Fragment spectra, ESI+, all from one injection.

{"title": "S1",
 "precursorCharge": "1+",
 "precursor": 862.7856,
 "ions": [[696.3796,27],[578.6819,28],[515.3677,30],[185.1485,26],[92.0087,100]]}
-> Ion formula probably C54H104NO6+. Some main peaks are unassigned, so the spectrum may be mixed. It comes off at 1.0 min. Collision energy 30.

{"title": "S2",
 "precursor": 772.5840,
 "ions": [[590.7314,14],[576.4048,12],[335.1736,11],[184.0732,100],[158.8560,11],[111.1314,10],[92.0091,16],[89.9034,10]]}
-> Ion formula probably C43H83NO8P+. Class: Glycerophospholipids. (p = 0.81). It comes off at 1.1 min. Collision energy 30.
Assigned peaks: 184.0732 C5H15NO4P+

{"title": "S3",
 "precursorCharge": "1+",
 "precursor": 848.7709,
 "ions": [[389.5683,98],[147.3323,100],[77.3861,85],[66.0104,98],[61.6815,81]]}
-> The ion is C53H102NO6+. A better scan would help confirm this. Some main peaks are unassigned, so the spectrum may be mixed. It comes off at 1.4 min. Collision energy 30.

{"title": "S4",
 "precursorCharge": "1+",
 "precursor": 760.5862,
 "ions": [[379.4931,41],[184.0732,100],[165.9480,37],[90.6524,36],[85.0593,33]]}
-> C42H83NO8P+; most likely C42H82NO8P as [M+H]+. No structure assigned. Some main peaks are unassigned, so the spectrum may be mixed. It comes off at 1.6 min. Collision energy 30.

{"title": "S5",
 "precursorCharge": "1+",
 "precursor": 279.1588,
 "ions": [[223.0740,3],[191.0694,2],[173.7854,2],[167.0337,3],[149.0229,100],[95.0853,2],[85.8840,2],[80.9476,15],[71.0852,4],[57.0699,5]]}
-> C16H23O4+; most likely C16H22O4 as [M+H]+. No structure assigned. Class: Benzene and substituted derivatives. (p = 0.97). It comes off at 2.4 min. Collision energy 30.
Candidates for C16H22O4 [M+H]+, with the chance of each: Dibutyl phthalate, CCCCOC(=O)c1ccccc1C(=O)OCCCC: 30%; Diisobutyl phthalate, CC(C)COC(=O)c1ccccc1C(=O)OCC(C)C: 17%; not listed: 53%
Assigned peaks: 57.0699 C4H9+; 71.0852 C5H11+; 149.0229 C8H5O3+

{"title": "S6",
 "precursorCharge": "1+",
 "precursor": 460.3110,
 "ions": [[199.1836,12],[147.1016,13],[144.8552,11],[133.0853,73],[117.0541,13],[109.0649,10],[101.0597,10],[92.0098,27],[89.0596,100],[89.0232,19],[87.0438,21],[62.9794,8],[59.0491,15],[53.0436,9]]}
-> Small ions: 147.1016 C7H15O3+, 133.0853 C6H13O3+, 117.0541 C5H9O3+, 109.0649 C7H9O+, 101.0597 C5H9O2+, 89.0596 C4H9O2+, 89.0232 C3H5O3+, 87.0438 C4H7O2+, 59.0491 C3H7O+. Often a marker: 133.0853 (polyethylene glycol unit), 89.0596 (polyethylene glycol unit); isomers are possible. No formula scored well. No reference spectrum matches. It comes off at 2.5 min. Collision energy 30.

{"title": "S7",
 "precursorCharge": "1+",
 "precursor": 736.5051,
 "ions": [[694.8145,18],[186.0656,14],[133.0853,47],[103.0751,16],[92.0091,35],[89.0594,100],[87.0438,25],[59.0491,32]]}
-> Small ions: 133.0853 C6H13O3+, 103.0751 C5H11O2+, 89.0594 C4H9O2+, 87.0438 C4H7O2+, 59.0491 C3H7O+. Often a marker: 133.0853 (polyethylene glycol unit), 89.0594 (polyethylene glycol unit); isomers are possible. No formula scored well. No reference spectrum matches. It comes off at 2.5 min. Collision energy 30.

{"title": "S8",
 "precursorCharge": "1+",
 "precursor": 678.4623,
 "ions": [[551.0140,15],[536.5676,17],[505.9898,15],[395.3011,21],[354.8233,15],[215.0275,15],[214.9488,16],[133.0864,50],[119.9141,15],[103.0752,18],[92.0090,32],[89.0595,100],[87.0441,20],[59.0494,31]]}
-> Small ions: 103.0752 C5H11O2+, 89.0595 C4H9O2+, 87.0441 C4H7O2+, 59.0494 C3H7O+. Often a marker: 89.0595 (polyethylene glycol unit); isomers are possible. No formula scored well. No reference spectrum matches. It comes off at 2.5 min. Collision energy 30.

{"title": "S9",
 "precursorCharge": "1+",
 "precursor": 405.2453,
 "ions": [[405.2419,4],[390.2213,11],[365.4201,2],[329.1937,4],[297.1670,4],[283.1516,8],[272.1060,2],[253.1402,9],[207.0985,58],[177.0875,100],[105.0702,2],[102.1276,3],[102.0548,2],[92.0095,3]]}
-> Likely CCOCN(COC)c1nc(N(COC)COC)nc(N(COC)COC)n1 (C16H32N6O6, [M+H]+). Class: Organonitrogen compounds. (p = 0.71). It comes off at 2.9 min. Collision energy 30.
Candidates for C16H32N6O6 [M+H]+, with the chance of each: CCOCN(COC)c1nc(N(COC)COC)nc(N(COC)COC)n1: 71%; not listed: 29%
Assigned peaks: 207.0985 C8H11N6O+; 390.2213 C15H30N6O6+•; 405.2419 precursor

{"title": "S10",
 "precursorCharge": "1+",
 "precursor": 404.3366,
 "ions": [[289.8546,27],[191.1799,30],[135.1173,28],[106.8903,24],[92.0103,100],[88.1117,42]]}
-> Small ions: 88.1117 C5H14N+. Ranked ion formulas (unconfirmed): C22H46NO5+ (44% of fragment height). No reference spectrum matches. It comes off at 3.1 min. Collision energy 30.

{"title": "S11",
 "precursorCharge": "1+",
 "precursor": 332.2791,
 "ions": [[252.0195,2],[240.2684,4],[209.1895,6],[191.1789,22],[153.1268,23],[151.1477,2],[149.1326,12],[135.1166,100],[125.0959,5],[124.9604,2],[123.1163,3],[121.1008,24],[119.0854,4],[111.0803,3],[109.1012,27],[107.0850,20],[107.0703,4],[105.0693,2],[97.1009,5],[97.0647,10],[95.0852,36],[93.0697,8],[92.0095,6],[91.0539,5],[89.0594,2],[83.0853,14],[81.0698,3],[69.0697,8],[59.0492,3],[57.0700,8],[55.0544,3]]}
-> C18H38NO4+; most likely C18H34O4 as [M+NH4]+. No structure assigned. (p = 0.89). It comes off at 3.2 min. Collision energy 30.
Candidates for C18H34O4 [M+NH4]+, with the chance of each: CC(C)CC(C)(C#CC(C)(CC(C)C)OCCO)OCCO: 29%; not listed: 71%
Assigned peaks: 57.0700 C4H9+; 69.0697 C5H9+; 83.0853 C6H11+; 91.0539 C7H7+; 93.0697 C7H9+; 95.0852 C7H11+; 97.0647 C6H9O+; 97.1009 C7H13+; 107.0850 C8H11+; 109.1012 C8H13+; 121.1008 C9H13+; 125.0959 C8H13O+; 135.1166 C10H15+; 149.1326 C11H17+; 153.1268 C10H17O+

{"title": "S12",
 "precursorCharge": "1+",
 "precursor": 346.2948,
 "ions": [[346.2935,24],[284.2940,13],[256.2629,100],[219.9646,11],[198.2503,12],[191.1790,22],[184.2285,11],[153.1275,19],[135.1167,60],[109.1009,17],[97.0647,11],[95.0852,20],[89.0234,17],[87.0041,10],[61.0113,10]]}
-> Ion formula probably C19H40NO4+. This spectrum alone may not be enough to confirm it. (p = 0.76). It comes off at 3.2 min. Collision energy 30.
Assigned peaks: 89.0234 C3H5O3+; 95.0852 C7H11+; 97.0647 C6H9O+; 109.1009 C8H13+; 135.1167 C10H15+; 153.1275 C10H17O+; 256.2629 C16H34NO+ (C3H6O3 lost); 284.2940 C18H38NO+ (CH2O3 lost); 346.2935 precursor

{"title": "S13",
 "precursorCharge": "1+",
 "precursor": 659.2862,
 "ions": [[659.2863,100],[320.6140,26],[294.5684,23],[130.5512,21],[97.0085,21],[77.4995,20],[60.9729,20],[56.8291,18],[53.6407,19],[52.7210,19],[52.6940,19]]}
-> Ion formula probably C33H50NaO8P2+. Another ion of the same compound would help confirm this. Some main peaks are unassigned, so the spectrum may be mixed. It comes off at 7.7 min. Collision energy 30.

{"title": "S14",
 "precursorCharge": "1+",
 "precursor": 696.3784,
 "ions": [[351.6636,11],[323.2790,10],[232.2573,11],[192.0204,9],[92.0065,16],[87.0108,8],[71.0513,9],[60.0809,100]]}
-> Small ions: 60.0809 C3H10N+. No formula scored well. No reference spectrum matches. It comes off at 7.8 min. Collision energy 30.

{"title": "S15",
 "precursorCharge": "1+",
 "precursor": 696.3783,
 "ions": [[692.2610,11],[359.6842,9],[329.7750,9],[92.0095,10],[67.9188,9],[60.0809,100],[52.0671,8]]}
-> Small ions: 60.0809 C3H10N+. Ranked ion formulas (unconfirmed): C32H58NO15+ (35% of fragment height). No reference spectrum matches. It comes off at 8.4 min. Collision energy 30.

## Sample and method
Source: Mus musculus
Acquired on: Thermo Q Exactive Orbitrap
Material: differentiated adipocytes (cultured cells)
Strain: 3T3-L1
Genotype: Bckdha knockout
Cobalamin: 500 nM
Dose: 100 uM
Treatment: iso-FA 16:0[D7] tracer
Time: 96 h
Title: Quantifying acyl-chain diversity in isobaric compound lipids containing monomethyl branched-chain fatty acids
